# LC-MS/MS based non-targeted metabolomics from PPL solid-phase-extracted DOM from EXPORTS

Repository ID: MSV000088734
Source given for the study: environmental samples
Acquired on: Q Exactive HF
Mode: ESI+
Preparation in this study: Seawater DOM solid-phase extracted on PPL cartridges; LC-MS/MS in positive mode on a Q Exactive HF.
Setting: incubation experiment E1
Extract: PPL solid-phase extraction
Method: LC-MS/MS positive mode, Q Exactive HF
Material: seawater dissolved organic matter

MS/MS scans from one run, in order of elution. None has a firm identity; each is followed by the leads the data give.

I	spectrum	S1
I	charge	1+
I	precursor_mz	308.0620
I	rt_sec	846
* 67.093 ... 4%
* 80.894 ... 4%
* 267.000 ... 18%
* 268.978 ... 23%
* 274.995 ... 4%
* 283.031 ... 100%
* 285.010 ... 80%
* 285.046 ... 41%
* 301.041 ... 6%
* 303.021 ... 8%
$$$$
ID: Likely metal adduct ion. (p = 0.62)

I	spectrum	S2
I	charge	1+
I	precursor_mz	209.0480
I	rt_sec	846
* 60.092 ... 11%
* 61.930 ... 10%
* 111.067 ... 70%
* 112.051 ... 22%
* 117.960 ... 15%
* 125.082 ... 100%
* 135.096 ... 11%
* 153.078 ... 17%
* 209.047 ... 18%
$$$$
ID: Low-mass fragments fit 111.067 C4H7N4+.

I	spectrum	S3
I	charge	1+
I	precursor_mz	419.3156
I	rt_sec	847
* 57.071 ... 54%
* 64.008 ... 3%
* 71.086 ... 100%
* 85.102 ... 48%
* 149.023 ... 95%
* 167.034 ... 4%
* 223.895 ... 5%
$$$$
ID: Likely formula C26H42O4 ([M+H]+, ion C26H43O4+). Class: Benzene and substituted derivatives. (p = 0.98).
Peak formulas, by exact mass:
167.034 = C8H7O4+
149.023 = C8H5O3+
85.102 = C6H13+
71.086 = C5H11+
57.071 = C4H9+
Candidates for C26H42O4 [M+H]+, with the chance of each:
Diisononyl phthalate, CC(C)CCCCCCOC(=O)c1ccccc1C(=O)OCCCCCCC(C)C 0.30
Bis(3,5,5-trimethylhexyl) phthalate, CC(CCOC(=O)c1ccccc1C(=O)OCCC(C)CC(C)(C)C)CC(C)(C)C 0.05
bis(2,4-dimethylheptyl) benzene-1,2-dicarboxylate, CCCC(C)CC(C)COC(=O)c1ccccc1C(=O)OCC(C)CC(C)CCC 0.03
something else 0.62

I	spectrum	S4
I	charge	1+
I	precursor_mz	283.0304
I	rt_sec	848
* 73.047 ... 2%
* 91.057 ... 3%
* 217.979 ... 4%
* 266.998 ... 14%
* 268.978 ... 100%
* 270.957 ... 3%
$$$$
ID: Likely inorganic or metal-containing ion. (p = 0.80)

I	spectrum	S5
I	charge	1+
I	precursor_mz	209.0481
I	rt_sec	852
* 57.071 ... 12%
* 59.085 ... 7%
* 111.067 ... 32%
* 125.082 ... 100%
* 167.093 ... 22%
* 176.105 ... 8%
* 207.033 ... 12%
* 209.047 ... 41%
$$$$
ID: Low-mass fragments fit 111.067 C4H7N4+.

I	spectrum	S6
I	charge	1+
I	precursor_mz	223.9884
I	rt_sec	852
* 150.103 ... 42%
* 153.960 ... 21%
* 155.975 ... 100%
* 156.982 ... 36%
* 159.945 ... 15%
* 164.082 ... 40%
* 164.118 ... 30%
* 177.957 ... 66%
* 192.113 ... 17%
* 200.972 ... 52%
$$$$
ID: Likely inorganic or metal-containing ion. (p = 0.80)

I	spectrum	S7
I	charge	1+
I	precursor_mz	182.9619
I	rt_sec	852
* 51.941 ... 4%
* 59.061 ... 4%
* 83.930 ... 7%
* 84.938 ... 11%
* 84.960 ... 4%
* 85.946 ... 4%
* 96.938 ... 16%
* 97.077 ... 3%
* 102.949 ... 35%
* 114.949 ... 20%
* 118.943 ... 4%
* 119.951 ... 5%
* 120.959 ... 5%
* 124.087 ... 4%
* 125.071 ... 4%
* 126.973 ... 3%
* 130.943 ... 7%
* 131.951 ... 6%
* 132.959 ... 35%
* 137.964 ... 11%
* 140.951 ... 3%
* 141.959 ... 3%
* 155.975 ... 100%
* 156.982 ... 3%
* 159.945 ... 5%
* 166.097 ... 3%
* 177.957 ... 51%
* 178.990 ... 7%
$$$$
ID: Likely inorganic or metal-containing ion. (p = 0.80)

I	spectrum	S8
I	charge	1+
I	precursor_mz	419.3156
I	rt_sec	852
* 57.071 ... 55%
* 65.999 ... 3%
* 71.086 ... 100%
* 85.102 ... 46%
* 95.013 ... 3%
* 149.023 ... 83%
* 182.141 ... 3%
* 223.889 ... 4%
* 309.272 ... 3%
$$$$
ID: Likely formula C26H42O4 ([M+H]+, ion C26H43O4+). (p = 0.98).
Peak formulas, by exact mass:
149.023 = C8H5O3+
85.102 = C6H13+
71.086 = C5H11+
57.071 = C4H9+
Candidates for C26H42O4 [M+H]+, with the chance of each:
Diisononyl phthalate, CC(C)CCCCCCOC(=O)c1ccccc1C(=O)OCCCCCCC(C)C 0.30
Bis(3,5,5-trimethylhexyl) phthalate, CC(CCOC(=O)c1ccccc1C(=O)OCCC(C)CC(C)(C)C)CC(C)(C)C 0.05
bis(2,4-dimethylheptyl) benzene-1,2-dicarboxylate, CCCC(C)CC(C)COC(=O)c1ccccc1C(=O)OCC(C)CC(C)CCC 0.03
something else 0.62

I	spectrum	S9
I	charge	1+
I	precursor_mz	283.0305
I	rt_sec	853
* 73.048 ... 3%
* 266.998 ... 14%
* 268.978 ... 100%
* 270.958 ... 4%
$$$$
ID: Likely inorganic or metal-containing ion. (p = 0.80)

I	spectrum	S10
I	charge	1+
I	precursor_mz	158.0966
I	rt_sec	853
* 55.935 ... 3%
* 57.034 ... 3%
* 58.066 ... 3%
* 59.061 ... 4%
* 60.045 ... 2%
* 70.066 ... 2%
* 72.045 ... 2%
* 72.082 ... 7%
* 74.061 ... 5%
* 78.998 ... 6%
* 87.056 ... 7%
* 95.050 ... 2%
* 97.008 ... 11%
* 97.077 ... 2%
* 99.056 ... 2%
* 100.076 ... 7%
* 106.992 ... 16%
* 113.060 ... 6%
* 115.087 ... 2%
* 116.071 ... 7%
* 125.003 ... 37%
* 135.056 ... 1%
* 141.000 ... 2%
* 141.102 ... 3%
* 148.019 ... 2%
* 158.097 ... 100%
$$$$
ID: Unassigned.

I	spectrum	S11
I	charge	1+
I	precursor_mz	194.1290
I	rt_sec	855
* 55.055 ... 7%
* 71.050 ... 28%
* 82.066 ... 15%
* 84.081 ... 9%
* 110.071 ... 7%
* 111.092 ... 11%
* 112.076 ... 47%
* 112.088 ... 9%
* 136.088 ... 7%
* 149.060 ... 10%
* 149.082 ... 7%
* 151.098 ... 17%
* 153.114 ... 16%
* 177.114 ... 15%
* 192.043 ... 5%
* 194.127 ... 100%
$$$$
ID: Low-mass fragments fit 151.098 C7H11N4+, 149.082 C7H9N4+, 136.088 C7H10N3+, 112.076 C6H10NO+, 111.092 C6H11N2+, 110.071 C5H8N3+, 84.081 C5H10N+, 82.066 C5H8N+. Possible markers: 84.081 (lysine or pipecolate immonium).

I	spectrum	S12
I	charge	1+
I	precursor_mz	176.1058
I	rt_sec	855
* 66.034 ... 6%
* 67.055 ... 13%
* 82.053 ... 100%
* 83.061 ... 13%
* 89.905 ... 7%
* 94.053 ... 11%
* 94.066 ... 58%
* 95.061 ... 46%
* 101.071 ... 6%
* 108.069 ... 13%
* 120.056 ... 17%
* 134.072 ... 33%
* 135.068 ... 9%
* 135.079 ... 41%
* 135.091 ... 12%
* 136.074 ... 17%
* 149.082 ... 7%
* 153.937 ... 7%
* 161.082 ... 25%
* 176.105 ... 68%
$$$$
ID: Low-mass fragments fit 161.082 C8H9N4+, 134.072 C7H8N3+, 120.056 C6H6N3+, 94.066 C6H8N+, 67.055 C5H7+, 66.034 C4H4N+.

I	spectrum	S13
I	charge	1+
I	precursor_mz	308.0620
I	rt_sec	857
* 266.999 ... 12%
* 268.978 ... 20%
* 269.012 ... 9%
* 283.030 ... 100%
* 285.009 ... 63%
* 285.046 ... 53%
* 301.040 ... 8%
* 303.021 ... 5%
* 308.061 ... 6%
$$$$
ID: Likely metal adduct ion. (p = 0.62)

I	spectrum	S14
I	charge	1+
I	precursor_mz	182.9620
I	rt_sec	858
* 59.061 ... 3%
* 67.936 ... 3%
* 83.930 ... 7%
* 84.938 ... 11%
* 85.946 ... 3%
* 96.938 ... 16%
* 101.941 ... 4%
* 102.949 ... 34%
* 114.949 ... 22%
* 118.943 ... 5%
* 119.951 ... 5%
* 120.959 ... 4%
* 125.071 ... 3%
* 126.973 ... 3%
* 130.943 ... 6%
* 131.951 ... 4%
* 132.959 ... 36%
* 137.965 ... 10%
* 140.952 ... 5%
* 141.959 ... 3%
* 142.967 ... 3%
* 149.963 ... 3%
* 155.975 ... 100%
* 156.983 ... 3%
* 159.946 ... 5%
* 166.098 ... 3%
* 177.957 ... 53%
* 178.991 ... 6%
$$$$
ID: Likely inorganic or metal-containing ion. (p = 0.80)

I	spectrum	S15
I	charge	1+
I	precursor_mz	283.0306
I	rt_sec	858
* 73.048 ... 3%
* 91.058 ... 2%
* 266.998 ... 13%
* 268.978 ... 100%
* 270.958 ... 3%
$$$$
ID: Likely inorganic or metal-containing ion. (p = 0.80)

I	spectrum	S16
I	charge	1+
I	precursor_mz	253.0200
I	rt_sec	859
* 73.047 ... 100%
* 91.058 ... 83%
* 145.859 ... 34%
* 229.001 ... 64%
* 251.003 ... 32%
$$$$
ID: Likely siloxane background ion. A better scan would help confirm this. (p = 0.93)

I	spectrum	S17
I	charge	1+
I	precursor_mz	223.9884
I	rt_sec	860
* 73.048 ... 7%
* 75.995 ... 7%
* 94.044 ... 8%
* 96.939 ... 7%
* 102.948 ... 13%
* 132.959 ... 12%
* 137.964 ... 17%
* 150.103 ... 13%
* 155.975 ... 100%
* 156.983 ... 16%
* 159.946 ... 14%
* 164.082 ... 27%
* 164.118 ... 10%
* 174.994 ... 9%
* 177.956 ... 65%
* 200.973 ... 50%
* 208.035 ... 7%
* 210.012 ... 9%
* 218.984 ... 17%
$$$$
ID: Likely inorganic or metal-containing ion. (p = 0.80)

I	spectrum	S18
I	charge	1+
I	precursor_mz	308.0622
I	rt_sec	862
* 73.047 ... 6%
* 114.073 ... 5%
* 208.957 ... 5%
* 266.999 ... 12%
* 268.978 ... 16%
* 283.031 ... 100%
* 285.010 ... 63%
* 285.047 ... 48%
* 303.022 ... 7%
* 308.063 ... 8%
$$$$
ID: Likely metal adduct ion. (p = 0.62)

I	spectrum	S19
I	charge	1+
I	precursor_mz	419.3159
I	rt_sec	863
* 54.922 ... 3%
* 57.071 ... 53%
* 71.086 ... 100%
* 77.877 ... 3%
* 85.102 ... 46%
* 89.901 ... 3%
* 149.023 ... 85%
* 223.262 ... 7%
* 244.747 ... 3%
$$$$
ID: Likely formula C26H42O4 ([M+H]+, ion C26H43O4+). Class: Benzene and substituted derivatives. (p = 0.97).
Peak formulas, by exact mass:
149.023 = C8H5O3+
85.102 = C6H13+
71.086 = C5H11+
57.071 = C4H9+
Candidates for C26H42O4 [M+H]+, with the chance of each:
Diisononyl phthalate, CC(C)CCCCCCOC(=O)c1ccccc1C(=O)OCCCCCCC(C)C 0.30
Bis(3,5,5-trimethylhexyl) phthalate, CC(CCOC(=O)c1ccccc1C(=O)OCCC(C)CC(C)(C)C)CC(C)(C)C 0.05
bis(2,4-dimethylheptyl) benzene-1,2-dicarboxylate, CCCC(C)CC(C)COC(=O)c1ccccc1C(=O)OCC(C)CC(C)CCC 0.03
something else 0.62
